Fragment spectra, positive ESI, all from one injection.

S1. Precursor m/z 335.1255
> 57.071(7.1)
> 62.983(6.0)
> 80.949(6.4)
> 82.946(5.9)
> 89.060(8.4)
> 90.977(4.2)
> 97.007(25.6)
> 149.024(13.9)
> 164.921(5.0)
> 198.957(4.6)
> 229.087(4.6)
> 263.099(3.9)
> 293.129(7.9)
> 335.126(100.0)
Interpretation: Ion formula C19H20NaO4+; adduct and structure open. Another ion of the same compound would help confirm this. Eluted at 10.2 min. Energy setting: 27.5.

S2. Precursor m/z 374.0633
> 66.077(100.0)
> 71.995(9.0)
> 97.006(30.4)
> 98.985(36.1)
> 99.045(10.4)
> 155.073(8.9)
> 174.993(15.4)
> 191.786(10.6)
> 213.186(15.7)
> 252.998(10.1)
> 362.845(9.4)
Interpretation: Likely inorganic or metal-containing ion. A better scan would help confirm this. Eluted at 10.2 min. Energy setting: 27.5.

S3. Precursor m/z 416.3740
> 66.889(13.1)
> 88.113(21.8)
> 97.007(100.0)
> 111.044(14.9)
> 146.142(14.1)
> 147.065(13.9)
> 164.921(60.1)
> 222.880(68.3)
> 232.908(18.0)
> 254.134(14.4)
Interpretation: Tentative composition C24H50NO4+. A better scan would help confirm this. Some main peaks are unassigned, so the spectrum may be mixed. Eluted at 10.2 min. Energy setting: 27.5.

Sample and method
Species: Homo sapiens
Instrument: Thermo Q Exactive Orbitrap
This injection: extract: ACN phase; treatment: adipogenic differentiation cocktail; method: ACN phase; reversed phase C18; positive mode; strain: TERT-hWA; time: day 0; material: Adipocyte spheroids
Study: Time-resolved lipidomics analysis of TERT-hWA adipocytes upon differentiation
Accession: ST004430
